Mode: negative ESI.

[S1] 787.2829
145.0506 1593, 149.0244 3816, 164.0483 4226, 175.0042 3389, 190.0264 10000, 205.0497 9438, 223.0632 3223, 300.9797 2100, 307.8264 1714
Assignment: C39H47O17-; most likely C39H48O17 as [M-H]-. No structure assigned. Estimated probability 0.77. It comes off at 331 s. Collision energy 40.
Annotated peaks: m/z 205.0497 C11H9O4- | m/z 190.0264 C10H6O4-• | m/z 149.0244 C8H5O3- | m/z 145.0506 C6H9O4-
Chance of each structure for C39H48O17 [M-H]-: COc1cc(C=CC(=O)OCC2OC(OCC3C(CO)Cc4cc(OC)c(O)c(OC)c4C3c3cc(OC)c(O)c(OC)c3)C(O)C(O)C2O)cc(OC)c1O (8%) | COc1cc(C=CC(=O)OCC2OC(OCC3C(Cc4cc(OC)c(O)c(OC)c4)COC3c3cc(OC)c(O)c(OC)c3)C(O)C(O)C2O)cc(OC)c1O (4%) | COc1cc(C=CC(=O)OCC2OC(OCC3C(OC)Cc4cc(OC)c(O)c(OC)c4C3c3cc(OC)c(O)c(OC)c3)C(O)C(O)C2O)cc(OC)c1O (3%) | something else (85%)

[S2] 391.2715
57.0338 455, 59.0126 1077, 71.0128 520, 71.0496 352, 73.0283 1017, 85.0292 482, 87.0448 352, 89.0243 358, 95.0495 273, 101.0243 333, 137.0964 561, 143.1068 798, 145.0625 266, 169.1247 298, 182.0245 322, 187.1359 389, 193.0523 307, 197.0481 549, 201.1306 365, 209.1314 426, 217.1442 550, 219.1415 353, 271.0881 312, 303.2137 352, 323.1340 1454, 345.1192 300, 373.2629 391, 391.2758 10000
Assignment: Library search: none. Formula: undetermined. The spectrum may be mixed. It comes off at 332 s. Collision energy 40.

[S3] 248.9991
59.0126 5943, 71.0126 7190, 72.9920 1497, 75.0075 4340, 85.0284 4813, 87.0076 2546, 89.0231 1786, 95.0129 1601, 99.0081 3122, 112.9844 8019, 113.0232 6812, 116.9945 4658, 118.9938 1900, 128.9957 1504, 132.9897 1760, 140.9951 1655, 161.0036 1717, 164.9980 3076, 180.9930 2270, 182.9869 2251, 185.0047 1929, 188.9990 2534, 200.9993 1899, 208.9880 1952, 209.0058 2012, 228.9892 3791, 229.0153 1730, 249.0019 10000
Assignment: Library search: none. Formula: undetermined. The spectrum may be mixed. It comes off at 332 s. Collision energy 40.

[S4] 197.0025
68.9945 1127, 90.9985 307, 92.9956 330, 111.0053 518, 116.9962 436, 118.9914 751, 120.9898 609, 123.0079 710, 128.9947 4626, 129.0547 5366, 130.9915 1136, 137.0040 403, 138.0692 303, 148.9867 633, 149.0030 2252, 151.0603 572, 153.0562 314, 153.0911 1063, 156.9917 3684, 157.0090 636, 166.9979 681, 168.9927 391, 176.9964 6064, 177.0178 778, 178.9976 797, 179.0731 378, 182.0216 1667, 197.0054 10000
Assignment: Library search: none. Formula: undetermined. The spectrum may be mixed. It comes off at 332 s. Collision energy 40.

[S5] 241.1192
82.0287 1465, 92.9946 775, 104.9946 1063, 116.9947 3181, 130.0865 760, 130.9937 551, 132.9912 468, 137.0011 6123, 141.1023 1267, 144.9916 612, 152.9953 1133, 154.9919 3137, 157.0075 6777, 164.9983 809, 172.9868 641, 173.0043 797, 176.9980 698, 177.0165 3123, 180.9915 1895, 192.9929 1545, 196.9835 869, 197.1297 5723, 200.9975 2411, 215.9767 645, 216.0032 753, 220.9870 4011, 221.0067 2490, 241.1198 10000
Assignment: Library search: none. Formula: undetermined. The spectrum may be mixed. It comes off at 331 s. Collision energy 40.

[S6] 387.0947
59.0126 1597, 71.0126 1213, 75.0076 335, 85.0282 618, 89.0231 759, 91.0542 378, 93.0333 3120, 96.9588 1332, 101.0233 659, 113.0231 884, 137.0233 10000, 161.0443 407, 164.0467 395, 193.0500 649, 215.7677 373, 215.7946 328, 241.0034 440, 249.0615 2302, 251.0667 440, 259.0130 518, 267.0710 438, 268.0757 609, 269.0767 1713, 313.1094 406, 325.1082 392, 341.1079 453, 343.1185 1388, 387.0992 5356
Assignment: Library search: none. Tentative formulas, best first: C17H15N4O7- (score 0.55, explains 79%). If right, neutral C17H16N4O7, [M-H]-. If C17H15N4O7-: assigned ions: 267.0710 C10H11N4O5-, 249.0615 C10H9N4O4-, 161.0443 C6H9O5-, 137.0233 C7H5O3-, 113.0231 C5H5O3-, 101.0233 C4H5O3-, 93.0333 C6H5O-, 89.0231 C3H5O3-, 85.0282 C4H5O2-, 71.0126 C3H3O2-. The spectrum may be mixed. It comes off at 332 s. Collision energy 40.

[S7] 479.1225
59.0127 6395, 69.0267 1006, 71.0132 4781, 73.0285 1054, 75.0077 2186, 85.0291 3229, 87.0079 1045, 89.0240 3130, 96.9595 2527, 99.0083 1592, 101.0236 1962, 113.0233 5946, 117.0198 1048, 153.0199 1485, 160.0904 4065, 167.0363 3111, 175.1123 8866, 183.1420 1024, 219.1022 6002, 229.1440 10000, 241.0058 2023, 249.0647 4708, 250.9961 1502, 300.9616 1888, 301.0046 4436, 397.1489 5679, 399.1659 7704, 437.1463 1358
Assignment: C19H27O12S-; most likely C19H28O12S as [M-H]-. No structure assigned. A better scan would help confirm this. Estimated probability 0.80. The spectrum may be mixed. It comes off at 331 s. Collision energy 40.
Annotated peaks: m/z 397.1489 C19H25O9- | m/z 229.1440 C12H21O4- | m/z 219.1022 C13H15O3- | m/z 175.1123 C12H15O- | m/z 113.0233 C5H5O3- | m/z 101.0236 C4H5O3- | m/z 99.0083 C4H3O3- | m/z 96.9595 HO4S- | m/z 89.0240 C3H5O3- | m/z 87.0079 C3H3O3- | m/z 85.0291 C4H5O2- | m/z 75.0077 C2H3O3- | m/z 73.0285 C3H5O2- | m/z 71.0132 C3H3O2- | m/z 59.0127 C2H3O2-

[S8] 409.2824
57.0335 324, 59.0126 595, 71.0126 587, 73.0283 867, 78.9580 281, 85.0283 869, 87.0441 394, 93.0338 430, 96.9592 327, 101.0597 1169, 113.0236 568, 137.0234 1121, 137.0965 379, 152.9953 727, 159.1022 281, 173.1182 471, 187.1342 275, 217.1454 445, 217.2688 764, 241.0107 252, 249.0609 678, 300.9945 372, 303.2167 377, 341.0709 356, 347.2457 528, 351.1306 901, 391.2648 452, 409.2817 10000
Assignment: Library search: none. Formula: undetermined. The spectrum may be mixed. It comes off at 332 s. Collision energy 40.

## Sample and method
Species: Triticum aestivum
Mass spectrometer: Thermo Q Exactive HF-X Orbitrap
Preparation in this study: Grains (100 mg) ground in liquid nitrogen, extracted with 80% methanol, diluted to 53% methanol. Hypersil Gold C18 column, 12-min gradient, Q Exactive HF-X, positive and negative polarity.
Strain: Zhoumai 22
Extract: 80% methanol
Method: negative polarity, C18
Material: grain
Sample: chromatography: Reversed phase; Thermo Hypersil GOLD C18 (100 x 2.1mm, 1.9um)
Study: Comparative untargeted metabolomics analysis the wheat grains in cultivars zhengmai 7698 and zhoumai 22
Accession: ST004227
